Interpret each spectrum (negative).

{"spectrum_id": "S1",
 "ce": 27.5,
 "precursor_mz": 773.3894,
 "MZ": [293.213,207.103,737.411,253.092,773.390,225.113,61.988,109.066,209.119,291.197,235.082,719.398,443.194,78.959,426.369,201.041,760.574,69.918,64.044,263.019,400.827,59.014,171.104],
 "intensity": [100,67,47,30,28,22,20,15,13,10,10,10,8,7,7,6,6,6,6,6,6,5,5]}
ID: Small ions: 109.066 C7H9O-, 59.014 C2H3O2-.

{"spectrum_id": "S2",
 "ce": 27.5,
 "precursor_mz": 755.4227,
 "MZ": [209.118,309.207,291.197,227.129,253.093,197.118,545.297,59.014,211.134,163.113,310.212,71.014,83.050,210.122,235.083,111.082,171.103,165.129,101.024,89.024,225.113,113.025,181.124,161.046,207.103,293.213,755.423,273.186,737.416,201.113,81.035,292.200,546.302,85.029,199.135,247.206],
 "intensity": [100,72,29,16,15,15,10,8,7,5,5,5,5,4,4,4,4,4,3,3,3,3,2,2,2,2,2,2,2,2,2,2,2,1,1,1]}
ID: Formula candidates: C39H63O14-, score 0.84. If C39H63O14-: fragment formulas: 545.297 C27H45O11-, 309.207 C18H29O4-, 291.197 C18H27O3-, 253.093 C9H17O8-, 235.083 C9H15O7-, 227.129 C12H19O4-, 211.134 C12H19O3-, 209.118 C12H17O3-, 197.118 C11H17O3-, 163.113 C11H15O-, 83.050 C5H7O-, 71.014 C3H3O2-, 59.014 C2H3O2-.

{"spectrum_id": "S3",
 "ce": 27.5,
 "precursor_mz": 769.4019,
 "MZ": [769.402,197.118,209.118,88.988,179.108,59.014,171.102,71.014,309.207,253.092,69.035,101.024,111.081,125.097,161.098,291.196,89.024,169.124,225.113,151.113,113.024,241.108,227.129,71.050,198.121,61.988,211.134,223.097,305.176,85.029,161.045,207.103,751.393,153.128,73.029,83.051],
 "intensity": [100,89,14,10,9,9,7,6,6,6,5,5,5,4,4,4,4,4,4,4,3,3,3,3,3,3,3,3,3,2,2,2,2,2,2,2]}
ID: Small ions: 111.081 C7H11O-, 101.024 C4H5O3-, 71.014 C3H3O2-, 69.035 C4H5O-, 59.014 C2H3O2-.

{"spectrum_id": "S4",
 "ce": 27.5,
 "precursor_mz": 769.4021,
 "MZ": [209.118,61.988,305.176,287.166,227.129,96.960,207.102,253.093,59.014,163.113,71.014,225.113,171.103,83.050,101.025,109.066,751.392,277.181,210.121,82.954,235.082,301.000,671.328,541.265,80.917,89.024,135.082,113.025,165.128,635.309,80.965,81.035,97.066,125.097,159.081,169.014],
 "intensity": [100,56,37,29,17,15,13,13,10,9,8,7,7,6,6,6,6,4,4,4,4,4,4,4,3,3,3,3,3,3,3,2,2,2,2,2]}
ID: Small ions: 163.113 C11H15O-, 109.066 C7H9O-, 101.025 C4H5O3-, 83.050 C5H7O-, 71.014 C3H3O2-, 59.014 C2H3O2-.

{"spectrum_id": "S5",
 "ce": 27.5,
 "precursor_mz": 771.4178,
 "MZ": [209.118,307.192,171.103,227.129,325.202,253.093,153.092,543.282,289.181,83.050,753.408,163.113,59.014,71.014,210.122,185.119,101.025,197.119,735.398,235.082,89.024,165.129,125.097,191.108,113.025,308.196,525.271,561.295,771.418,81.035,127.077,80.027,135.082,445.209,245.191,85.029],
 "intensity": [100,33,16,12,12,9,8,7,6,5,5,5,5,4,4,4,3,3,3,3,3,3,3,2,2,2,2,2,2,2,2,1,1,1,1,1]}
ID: Small ions: 171.103 C9H15O3-, 83.050 C5H7O-.

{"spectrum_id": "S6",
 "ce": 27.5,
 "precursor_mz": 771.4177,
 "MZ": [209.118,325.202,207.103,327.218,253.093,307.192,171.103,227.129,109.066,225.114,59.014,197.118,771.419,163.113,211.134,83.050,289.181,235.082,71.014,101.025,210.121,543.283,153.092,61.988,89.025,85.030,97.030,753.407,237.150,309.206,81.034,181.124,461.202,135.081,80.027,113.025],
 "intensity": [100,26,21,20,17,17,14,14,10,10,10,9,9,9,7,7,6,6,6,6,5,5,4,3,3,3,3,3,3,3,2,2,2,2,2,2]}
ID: Small ions: 171.103 C9H15O3-, 163.113 C11H15O-, 109.066 C7H9O-, 101.025 C4H5O3-, 83.050 C5H7O-, 71.014 C3H3O2-, 59.014 C2H3O2-.

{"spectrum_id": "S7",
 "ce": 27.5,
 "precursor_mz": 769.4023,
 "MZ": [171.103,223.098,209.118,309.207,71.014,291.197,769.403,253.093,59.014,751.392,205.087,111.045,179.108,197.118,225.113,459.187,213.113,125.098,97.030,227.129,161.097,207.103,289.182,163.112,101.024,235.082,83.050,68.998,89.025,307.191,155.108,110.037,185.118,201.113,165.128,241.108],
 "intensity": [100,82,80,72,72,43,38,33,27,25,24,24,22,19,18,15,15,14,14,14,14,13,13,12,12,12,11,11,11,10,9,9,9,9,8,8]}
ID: Best ion formula, uncertain: C39H61O15-.
Peaks: m/z 59.014 C2H3O2- | m/z 68.998 C3HO2- | m/z 71.014 C3H3O2- | m/z 83.050 C5H7O- | m/z 89.025 C3H5O3- | m/z 97.030 C5H5O2- | m/z 101.024 C4H5O3- | m/z 111.045 C6H7O2- | m/z 125.098 C8H13O- | m/z 155.108 C9H15O2- | m/z 161.097 C11H13O- | m/z 163.112 C11H15O- | m/z 165.128 C11H17O- | m/z 171.103 C9H15O3- | m/z 179.108 C11H15O2- | m/z 185.118 C10H17O3- | m/z 197.118 C11H17O3- | m/z 201.113 C10H17O4- | m/z 205.087 C12H13O3- | m/z 207.103 C12H15O3- | m/z 209.118 C12H17O3- | m/z 213.113 C11H17O4- | m/z 223.098 C12H15O4- | m/z 225.113 C12H17O4- | m/z 227.129 C12H19O4- | m/z 241.108 C12H17O5- | m/z 253.093 C9H17O8- | m/z 289.182 C18H25O3- | m/z 291.197 C18H27O3- | m/z 307.191 C18H27O4- | m/z 309.207 C18H29O4- | m/z 459.187 C21H31O11- | m/z 751.392 C39H59O14- (H2O lost) | m/z 769.403 precursor

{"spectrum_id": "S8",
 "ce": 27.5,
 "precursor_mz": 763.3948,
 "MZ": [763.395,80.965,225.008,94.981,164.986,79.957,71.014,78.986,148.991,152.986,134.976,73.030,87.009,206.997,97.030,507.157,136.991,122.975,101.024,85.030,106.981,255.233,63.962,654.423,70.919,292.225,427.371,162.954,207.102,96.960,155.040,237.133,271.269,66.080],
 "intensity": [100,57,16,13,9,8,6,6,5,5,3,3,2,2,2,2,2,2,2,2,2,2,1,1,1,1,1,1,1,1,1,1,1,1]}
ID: Tentatively the lipid SQDG 28:3;O2 (C37H64O14S, [M-H]-).
Peaks: m/z 71.014 C3H3O2- | m/z 73.030 C3H5O2- | m/z 78.986 CH3O2S- | m/z 80.965 HO3S- | m/z 87.009 C3H3O3- | m/z 94.981 CH3O3S- | m/z 134.976 C3H3O4S- | m/z 148.991 C4H5O4S- | m/z 152.986 C3H5O5S- | m/z 164.986 C4H5O5S- | m/z 206.997 C6H7O6S- | m/z 225.008 C6H9O7S- | m/z 763.395 precursor

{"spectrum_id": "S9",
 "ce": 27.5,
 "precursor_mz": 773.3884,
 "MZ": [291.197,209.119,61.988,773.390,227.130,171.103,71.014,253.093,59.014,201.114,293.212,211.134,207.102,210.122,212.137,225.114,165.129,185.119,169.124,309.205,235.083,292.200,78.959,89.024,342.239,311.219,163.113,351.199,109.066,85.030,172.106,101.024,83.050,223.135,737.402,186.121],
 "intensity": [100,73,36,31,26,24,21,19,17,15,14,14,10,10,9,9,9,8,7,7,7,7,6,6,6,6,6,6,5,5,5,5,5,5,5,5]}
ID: Small ions: 171.103 C9H15O3-, 169.124 C10H17O2-, 165.129 C11H17O-, 163.113 C11H15O-, 109.066 C7H9O-, 89.024 C3H5O3-, 85.030 C4H5O2-, 71.014 C3H3O2-, 59.014 C2H3O2-.

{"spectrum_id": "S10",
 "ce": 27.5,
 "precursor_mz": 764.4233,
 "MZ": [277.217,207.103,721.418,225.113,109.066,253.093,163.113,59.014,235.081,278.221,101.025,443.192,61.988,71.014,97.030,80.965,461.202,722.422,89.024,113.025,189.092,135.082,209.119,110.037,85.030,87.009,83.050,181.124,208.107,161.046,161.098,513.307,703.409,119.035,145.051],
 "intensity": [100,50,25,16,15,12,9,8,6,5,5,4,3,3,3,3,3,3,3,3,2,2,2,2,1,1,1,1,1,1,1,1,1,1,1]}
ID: Precursor loses HNCO to 721.418. Small ions: 163.113 C11H15O-, 109.066 C7H9O-, 59.014 C2H3O2-.

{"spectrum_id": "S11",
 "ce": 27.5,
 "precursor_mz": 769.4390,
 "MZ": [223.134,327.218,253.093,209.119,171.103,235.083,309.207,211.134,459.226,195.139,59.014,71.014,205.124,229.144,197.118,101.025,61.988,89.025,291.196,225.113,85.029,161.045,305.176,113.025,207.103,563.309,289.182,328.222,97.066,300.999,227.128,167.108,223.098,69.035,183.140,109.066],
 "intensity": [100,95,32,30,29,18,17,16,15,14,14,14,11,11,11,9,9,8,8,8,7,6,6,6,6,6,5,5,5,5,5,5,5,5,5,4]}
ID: Tentatively the lipid MGDG 31:5;O4 (C40H66O14, [M-H]-).
Peaks: m/z 59.014 C2H3O2- | m/z 69.035 C4H5O- | m/z 71.014 C3H3O2- | m/z 85.029 C4H5O2- | m/z 89.025 C3H5O3- | m/z 97.066 C6H9O- | m/z 101.025 C4H5O3- | m/z 109.066 C7H9O- | m/z 113.025 C5H5O3- | m/z 161.045 C6H9O5- | m/z 167.108 C10H15O2- | m/z 171.103 C9H15O3- | m/z 183.140 C11H19O2- | m/z 195.139 C12H19O2- | m/z 197.118 C11H17O3- | m/z 205.124 C13H17O2- | m/z 207.103 C12H15O3- | m/z 209.119 C12H17O3- | m/z 211.134 C12H19O3- | m/z 223.098 C12H15O4- | m/z 223.134 C13H19O3- | m/z 225.113 C12H17O4- | m/z 229.144 C12H21O4- | m/z 235.083 C9H15O7- | m/z 253.093 C9H17O8- | m/z 289.182 C18H25O3- | m/z 291.196 C18H27O3- | m/z 305.176 C18H25O4- | m/z 309.207 C18H29O4- | m/z 327.218 C18H31O5- | m/z 459.226 C22H35O10- | m/z 563.309 C27H47O12-

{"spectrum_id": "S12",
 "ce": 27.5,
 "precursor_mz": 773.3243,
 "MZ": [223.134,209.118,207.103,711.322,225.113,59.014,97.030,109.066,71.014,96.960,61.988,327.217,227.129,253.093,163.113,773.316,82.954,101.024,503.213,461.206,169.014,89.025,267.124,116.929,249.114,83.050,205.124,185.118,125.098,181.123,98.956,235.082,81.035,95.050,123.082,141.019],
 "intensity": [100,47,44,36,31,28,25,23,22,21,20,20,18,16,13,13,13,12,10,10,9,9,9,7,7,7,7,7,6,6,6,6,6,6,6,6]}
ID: Small ions: 141.019 C6H5O4-, 125.098 C8H13O-, 123.082 C8H11O-, 109.066 C7H9O-, 101.024 C4H5O3-, 97.030 C5H5O2-, 95.050 C6H7O-, 89.025 C3H5O3-, 83.050 C5H7O-, 81.035 C5H5O-, 71.014 C3H3O2-, 59.014 C2H3O2-.

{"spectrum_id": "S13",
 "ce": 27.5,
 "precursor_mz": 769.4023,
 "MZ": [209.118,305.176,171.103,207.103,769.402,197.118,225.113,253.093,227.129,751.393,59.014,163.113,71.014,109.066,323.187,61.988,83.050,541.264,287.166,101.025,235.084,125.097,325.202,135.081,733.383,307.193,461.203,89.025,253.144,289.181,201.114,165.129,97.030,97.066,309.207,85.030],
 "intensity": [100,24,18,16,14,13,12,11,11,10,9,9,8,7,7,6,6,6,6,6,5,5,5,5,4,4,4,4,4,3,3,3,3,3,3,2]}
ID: Small ions: 171.103 C9H15O3-, 163.113 C11H15O-, 109.066 C7H9O-, 101.025 C4H5O3-, 83.050 C5H7O-, 71.014 C3H3O2-, 59.014 C2H3O2-.

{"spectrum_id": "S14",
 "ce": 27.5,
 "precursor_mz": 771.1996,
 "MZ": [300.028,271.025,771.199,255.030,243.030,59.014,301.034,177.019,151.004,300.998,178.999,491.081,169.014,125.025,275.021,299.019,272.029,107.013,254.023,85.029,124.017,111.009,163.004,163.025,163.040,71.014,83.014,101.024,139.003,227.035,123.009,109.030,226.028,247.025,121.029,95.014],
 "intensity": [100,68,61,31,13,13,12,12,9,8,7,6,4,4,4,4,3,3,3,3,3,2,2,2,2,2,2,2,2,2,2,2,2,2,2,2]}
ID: Tentatively CC1OC(OCC2OC(Oc3c(-c4ccc(O)c(O)c4)oc4cc(O)cc(O)c4c3=O)C(O)C(O)C2OC2OC(CO)C(O)C(O)C2O)C(O)C(O)C1O or a related isomer (C33H40O21, [M-H]-).
Peaks: m/z 59.014 C2H3O2- | m/z 169.014 C7H5O5- | m/z 177.019 C9H5O4- | m/z 243.030 C13H7O5- | m/z 300.028 C15H8O7-• | m/z 771.199 precursor
Chance of each structure for C33H40O21 [M-H]-: quercetin-3-O-glc-1-3-rham-1-6-glucoside, CC1OC(OCC2OC(Oc3c(-c4ccc(O)c(O)c4)oc4cc(O)cc(O)c4c3=O)C(O)C(O)C2O)C(O)C(OC2OC(CO)C(O)C(O)C2O)C1O 19% | Peruvianoside III, CC1OC(OCC2OC(Oc3c(-c4ccc(O)c(O)c4)oc4cc(O)cc(O)c4c3=O)C(OC3OC(CO)C(O)C(O)C3O)C(O)C2O)C(O)C(O)C1O 17% | Quercetin 3-(2G-rhamnosylgentiobioside), CC1OC(OC2C(Oc3c(-c4ccc(O)c(O)c4)oc4cc(O)cc(O)c4c3=O)OC(COC3OC(CO)C(O)C(O)C3O)C(O)C2O)C(O)C(O)C1O 7% | CC1OC(OCC2OC(Oc3c(-c4ccc(O)c(O)c4)oc4cc(O)cc(O)c4c3=O)C(O)C(O)C2OC2OC(CO)C(O)C(O)C2O)C(O)C(O)C1O 3% | none of these 54%

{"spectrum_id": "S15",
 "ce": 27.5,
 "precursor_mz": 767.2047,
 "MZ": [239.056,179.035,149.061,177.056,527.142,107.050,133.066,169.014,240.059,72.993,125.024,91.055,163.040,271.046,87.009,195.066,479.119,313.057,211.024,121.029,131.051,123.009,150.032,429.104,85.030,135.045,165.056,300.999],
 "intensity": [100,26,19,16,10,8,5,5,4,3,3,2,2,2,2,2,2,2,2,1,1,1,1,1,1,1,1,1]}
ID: Best ion formula, uncertain: C34H39O20-.
Peaks: m/z 107.050 C7H7O- | m/z 133.066 C9H9O- | m/z 149.061 C9H9O2- | m/z 169.014 C7H5O5- | m/z 177.056 C10H9O3- | m/z 179.035 C9H7O4- | m/z 239.056 C11H11O6- | m/z 527.142 C23H27O14-

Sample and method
Source given for the study: Stachyurus yunnanensis
Acquired on: Q Exactive
Data set: Reference metabolome of Stachyurus yunnanensis, several tissues, redundant spectra removed
